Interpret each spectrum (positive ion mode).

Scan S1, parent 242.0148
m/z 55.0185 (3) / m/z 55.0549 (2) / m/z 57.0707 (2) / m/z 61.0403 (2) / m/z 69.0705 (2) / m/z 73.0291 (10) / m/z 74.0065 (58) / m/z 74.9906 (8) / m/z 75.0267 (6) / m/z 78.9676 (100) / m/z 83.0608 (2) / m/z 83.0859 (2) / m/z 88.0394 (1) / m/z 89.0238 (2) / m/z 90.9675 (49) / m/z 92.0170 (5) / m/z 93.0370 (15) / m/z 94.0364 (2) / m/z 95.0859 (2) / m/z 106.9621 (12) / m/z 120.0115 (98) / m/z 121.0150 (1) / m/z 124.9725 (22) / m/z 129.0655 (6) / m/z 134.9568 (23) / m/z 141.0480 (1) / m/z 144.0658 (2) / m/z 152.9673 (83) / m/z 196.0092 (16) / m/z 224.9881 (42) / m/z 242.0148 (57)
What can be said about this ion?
[M+H]+ of C6H11NO5S2, probably 3-Mercaptolactate-cysteine disulfide, NC(CSSCC(O)C(=O)O)C(=O)O. Likely class: Carboxylic acids and derivatives. (p = 0.75). It comes off at 1.1 min.
Possible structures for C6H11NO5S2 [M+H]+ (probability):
- 3-Mercaptolactate-cysteine disulfide, NC(CSSCC(O)C(=O)O)C(=O)O 0.75
- something else 0.25
Peaks:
- 242.0148 = C6H12NO5S2+ (precursor)
- 152.9673 = C3H5O3S2+
- 134.9568 = C3H3O2S2+
- 124.9725 = C2H5O2S2+
- 120.0115 = C3H6NO2S+
- 106.9621 = C2H3OS2+
- 93.0370 = C3H9OS+
- 92.0170 = C2H6NOS+
- 90.9675 = C2H3S2+
- 78.9676 = CH3S2+
- 75.0267 = C3H7S+
- 74.9906 = C2H3OS+
- 74.0065 = C2H4NS+
- 73.0291 = C3H5O2+

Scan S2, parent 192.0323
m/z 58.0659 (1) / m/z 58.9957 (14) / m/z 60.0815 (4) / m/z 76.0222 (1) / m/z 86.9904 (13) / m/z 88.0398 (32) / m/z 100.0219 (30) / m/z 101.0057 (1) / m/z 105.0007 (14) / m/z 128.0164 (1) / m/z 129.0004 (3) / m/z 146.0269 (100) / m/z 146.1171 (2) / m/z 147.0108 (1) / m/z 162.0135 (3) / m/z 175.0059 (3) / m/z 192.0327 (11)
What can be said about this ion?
[M+H]+ of C6H9NO4S; best candidate, uncertain: 2-methyl-1,3-thiazolidine-2,4-dicarboxylic acid, CC1(C(=O)O)NC(C(=O)O)CS1. Likely class: Carboxylic acids and derivatives. (p = 0.50). It comes off at 1.2 min.
Possible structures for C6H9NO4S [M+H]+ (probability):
- 2-methyl-1,3-thiazolidine-2,4-dicarboxylic acid, CC1(C(=O)O)NC(C(=O)O)CS1 0.50
- 2-(carboxymethyl)-1,3-thiazolidine-4-carboxylic acid, O=C(O)CC1NC(C(=O)O)CS1 0.08
- 2-methyl-1,3-thiazolidine-2,5-dicarboxylic acid, CC1(C(=O)O)NCC(C(=O)O)S1 0.05
- thiomorpholine-3,5-dicarboxylic acid, O=C(O)C1CSCC(C(=O)O)N1 0.04
- something else 0.33
Peaks:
- 192.0327 = C6H10NO4S+ (precursor)
- 146.0269 = C5H8NO2S+
- 105.0007 = C3H5O2S+
- 100.0219 = C4H6NS+
- 88.0398 = C3H6NO2+
- 86.9904 = C3H3OS+
- 58.9957 = C2H3S+

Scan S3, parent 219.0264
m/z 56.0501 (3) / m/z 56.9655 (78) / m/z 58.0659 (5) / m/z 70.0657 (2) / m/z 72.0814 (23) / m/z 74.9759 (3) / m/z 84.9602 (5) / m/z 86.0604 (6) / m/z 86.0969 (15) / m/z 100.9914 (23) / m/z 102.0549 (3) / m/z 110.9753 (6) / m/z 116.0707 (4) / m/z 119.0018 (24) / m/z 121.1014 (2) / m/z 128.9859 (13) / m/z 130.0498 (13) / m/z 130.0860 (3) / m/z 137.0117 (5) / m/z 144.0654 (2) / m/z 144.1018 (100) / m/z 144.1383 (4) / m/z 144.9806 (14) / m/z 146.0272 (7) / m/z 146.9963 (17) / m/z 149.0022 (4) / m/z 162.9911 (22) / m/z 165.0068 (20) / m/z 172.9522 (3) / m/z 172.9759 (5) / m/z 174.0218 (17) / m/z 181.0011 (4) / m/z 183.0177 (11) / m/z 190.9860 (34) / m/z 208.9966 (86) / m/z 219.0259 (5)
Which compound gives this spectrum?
By mass alone: 130.0498 C5H8NO3+, 86.0604 C4H8NO+. Formula: undetermined. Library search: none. It comes off at 1.1 min.

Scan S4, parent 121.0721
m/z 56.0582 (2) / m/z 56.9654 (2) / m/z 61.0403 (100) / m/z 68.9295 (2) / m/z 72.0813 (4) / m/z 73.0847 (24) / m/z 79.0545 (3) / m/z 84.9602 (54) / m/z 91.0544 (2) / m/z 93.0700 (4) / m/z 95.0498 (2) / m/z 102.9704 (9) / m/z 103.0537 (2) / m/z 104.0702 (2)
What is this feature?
Best ion formula, uncertain: C2H9N4O2+. The call may need more than this one scan. (p = 0.60). It comes off at 1.2 min.

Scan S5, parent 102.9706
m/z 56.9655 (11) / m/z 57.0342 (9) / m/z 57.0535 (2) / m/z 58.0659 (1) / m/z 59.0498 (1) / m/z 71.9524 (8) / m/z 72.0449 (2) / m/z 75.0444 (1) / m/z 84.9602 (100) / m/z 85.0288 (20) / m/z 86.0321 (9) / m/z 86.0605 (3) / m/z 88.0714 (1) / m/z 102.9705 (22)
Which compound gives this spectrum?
Precursor loses H2O to 84.9602, CH2O2 to 56.9655. Formula: undetermined. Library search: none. It comes off at 1.2 min.

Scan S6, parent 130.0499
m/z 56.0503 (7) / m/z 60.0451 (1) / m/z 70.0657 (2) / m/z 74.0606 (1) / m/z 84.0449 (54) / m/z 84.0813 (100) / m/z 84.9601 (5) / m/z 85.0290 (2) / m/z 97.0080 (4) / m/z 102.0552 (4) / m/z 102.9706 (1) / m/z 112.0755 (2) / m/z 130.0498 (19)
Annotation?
Composition C5H8NO3+; not identified further. It comes off at 1.2 min.

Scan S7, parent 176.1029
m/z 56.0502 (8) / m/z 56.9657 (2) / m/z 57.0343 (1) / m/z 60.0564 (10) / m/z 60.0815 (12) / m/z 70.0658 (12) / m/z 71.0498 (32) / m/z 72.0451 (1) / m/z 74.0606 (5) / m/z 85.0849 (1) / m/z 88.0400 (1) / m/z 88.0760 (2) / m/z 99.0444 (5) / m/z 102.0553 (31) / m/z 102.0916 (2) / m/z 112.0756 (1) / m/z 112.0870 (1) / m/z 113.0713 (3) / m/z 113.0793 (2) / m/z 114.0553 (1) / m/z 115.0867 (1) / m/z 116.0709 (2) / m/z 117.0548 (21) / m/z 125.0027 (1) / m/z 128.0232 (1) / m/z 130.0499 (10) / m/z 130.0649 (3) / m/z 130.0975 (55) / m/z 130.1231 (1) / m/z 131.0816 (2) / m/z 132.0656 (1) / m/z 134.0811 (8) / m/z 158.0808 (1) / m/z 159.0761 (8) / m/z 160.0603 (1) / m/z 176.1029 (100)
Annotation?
[M+H]+ of C6H13N3O3; best candidate, uncertain: 5-Guanidino-2-hydroxypentanoic acid, N=C(N)NCCCC(O)C(=O)O. (p = 0.60). It comes off at 1.1 min.
Possible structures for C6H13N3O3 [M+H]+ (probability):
- 5-Guanidino-2-hydroxypentanoic acid, N=C(N)NCCCC(O)C(=O)O 0.60
- something else 0.40
Peaks:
- 176.1029 = C6H14N3O3+ (precursor)
- 159.0761 = C6H11N2O3+
- 134.0811 = C5H12NO3+
- 130.0975 = C5H12N3O+
- 130.0499 = C5H8NO3+
- 117.0548 = C5H9O3+
- 113.0713 = C5H9N2O+
- 102.0553 = C4H8NO2+
- 99.0444 = C5H7O2+
- 88.0760 = C4H10NO+
- 74.0606 = C3H8NO+
- 71.0498 = C4H7O+
- 70.0658 = C4H8N+
- 60.0815 = C3H10N+
- 56.0502 = C3H6N+

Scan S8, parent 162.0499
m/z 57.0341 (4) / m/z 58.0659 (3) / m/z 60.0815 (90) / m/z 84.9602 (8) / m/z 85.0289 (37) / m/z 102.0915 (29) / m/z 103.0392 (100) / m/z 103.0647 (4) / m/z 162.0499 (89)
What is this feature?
Formula: undetermined. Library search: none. It comes off at 1.2 min.

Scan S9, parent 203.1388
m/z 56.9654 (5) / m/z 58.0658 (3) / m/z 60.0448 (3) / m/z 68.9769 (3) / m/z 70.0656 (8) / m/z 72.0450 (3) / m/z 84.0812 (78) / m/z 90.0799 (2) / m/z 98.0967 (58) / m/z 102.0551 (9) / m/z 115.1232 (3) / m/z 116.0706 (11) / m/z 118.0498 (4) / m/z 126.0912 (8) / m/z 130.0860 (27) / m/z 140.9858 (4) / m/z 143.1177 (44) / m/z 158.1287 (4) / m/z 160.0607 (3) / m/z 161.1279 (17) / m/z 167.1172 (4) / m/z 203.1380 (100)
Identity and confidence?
[M+H]+ of C9H18N2O3, probably N2-acetyl,N6-methyllysine, CNCCCCC(NC(C)=O)C(=O)O. Likely class: Carboxylic acids and derivatives. (p = 0.74). It comes off at 1.2 min.
Possible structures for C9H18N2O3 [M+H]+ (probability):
- N2-acetyl,N6-methyllysine, CNCCCCC(NC(C)=O)C(=O)O 0.74
- something else 0.26
Peaks:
- 203.1380 = C9H19N2O3+ (precursor)
- 161.1279 = C7H17N2O2+
- 143.1177 = C7H15N2O+
- 130.0860 = C6H12NO2+
- 126.0912 = C7H12NO+
- 118.0498 = C4H8NO3+
- 116.0706 = C5H10NO2+
- 115.1232 = C6H15N2+
- 102.0551 = C4H8NO2+
- 98.0967 = C6H12N+
- 84.0812 = C5H10N+
- 70.0656 = C4H8N+

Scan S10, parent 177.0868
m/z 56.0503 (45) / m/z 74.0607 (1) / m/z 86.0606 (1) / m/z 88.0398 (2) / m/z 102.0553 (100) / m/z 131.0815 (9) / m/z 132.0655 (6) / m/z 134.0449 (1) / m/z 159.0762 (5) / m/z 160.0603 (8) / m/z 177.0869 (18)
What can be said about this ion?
[M+H]+ of C6H12N2O4, probably Ethylenediaminediacetic acid, O=C(O)CNCCNCC(=O)O. Likely class: Carboxylic acids and derivatives. (p = 0.72). It comes off at 1.1 min.
Possible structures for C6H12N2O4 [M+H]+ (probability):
- Ethylenediaminediacetic acid, O=C(O)CNCCNCC(=O)O 0.72
- 2-[2-aminoethyl(carboxymethyl)amino]acetic acid, NCCN(CC(=O)O)CC(=O)O 0.11
- something else 0.17
Peaks:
- 177.0869 = C6H13N2O4+ (precursor)
- 160.0603 = C6H10NO4+
- 159.0762 = C6H11N2O3+
- 132.0655 = C5H10NO3+
- 131.0815 = C5H11N2O2+
- 102.0553 = C4H8NO2+
- 56.0503 = C3H6N+

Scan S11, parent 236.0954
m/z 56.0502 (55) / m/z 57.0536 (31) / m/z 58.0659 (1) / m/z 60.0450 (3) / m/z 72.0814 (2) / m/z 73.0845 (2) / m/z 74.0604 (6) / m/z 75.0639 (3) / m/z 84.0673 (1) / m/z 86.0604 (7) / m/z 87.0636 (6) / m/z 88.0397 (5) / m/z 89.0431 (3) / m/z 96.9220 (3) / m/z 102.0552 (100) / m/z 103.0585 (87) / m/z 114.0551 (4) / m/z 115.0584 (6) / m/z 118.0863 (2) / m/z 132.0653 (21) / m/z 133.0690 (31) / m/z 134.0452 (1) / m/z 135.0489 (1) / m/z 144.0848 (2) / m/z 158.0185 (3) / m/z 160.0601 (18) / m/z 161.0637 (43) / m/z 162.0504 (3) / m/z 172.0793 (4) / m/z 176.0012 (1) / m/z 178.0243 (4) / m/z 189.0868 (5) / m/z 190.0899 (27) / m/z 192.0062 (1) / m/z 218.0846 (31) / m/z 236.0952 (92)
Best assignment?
Composition C8H15N2O6+; not identified further. What was isolated is the M+1 isotope of that ion. It comes off at 1.2 min.

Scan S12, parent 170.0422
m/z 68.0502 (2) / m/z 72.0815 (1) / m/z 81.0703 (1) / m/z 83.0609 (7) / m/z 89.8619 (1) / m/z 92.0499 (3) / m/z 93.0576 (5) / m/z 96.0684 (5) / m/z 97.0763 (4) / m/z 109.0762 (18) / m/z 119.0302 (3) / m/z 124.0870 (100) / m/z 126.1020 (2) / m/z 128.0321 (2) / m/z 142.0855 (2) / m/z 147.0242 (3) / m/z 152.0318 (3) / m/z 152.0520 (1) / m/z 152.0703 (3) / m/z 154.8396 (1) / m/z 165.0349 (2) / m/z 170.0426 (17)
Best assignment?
Best ion formula, uncertain: C5H9NNaO4+. Much of the strong signal is not assigned to this ion. It comes off at 1.2 min.

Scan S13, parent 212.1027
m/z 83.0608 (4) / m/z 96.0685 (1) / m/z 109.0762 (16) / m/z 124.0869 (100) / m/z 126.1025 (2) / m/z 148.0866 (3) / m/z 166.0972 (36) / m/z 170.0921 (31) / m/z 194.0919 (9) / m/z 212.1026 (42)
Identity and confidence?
[M+H]+ of C9H13N3O3; best candidate, uncertain: N-Acetyl-1-methyl-histidine, CC(=O)NC(Cc1cn(C)cn1)C(=O)O. Likely class: Carboxylic acids and derivatives. (p = 0.52). It comes off at 1.2 min.
Possible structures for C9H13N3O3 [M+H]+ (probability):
- N-Acetyl-1-methyl-histidine, CC(=O)NC(Cc1cn(C)cn1)C(=O)O 0.52
- N-Acetyl-3-methylhistidine, CC(=O)NC(Cc1cncn1C)C(=O)O 0.05
- something else 0.43
Peaks:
- 212.1026 = C9H14N3O3+ (precursor)
- 170.0921 = C7H12N3O2+
- 166.0972 = C8H12N3O+
- 124.0869 = C6H10N3+
- 109.0762 = C6H9N2+

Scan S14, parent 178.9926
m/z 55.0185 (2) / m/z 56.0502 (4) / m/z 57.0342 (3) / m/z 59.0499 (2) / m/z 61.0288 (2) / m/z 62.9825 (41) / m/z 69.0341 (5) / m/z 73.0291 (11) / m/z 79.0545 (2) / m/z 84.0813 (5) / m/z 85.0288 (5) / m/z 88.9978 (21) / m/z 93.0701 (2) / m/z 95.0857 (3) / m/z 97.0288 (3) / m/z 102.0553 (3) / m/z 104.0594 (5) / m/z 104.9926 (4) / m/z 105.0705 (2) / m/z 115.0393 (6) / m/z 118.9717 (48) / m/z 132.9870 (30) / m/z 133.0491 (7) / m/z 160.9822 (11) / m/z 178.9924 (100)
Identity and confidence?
Precursor loses H2O to 160.9822, CH2O2 to 132.9870, C2H4O2 to 118.9717. Formula: undetermined. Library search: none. It comes off at 1.1 min.

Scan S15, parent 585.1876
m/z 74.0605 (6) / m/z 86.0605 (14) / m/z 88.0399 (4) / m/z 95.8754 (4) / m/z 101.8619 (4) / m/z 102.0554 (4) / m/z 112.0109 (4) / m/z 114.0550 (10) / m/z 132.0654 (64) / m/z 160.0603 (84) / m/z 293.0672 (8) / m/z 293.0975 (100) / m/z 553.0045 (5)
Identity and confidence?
Composition C20H33N4O16+; not identified further. Likely class: Carboxylic acids and derivatives. (p = 0.99). It comes off at 1.1 min.
Peaks:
- 160.0603 = C6H10NO4+
- 132.0654 = C5H10NO3+
- 114.0550 = C5H8NO2+
- 102.0554 = C4H8NO2+
- 88.0399 = C3H6NO2+
- 86.0605 = C4H8NO+
- 74.0605 = C3H8NO+

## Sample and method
Species: Homo sapiens
Study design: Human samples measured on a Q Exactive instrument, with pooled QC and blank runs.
Sample: method: Q Exactive
Project: data grenoble-08-06-2020-blabla
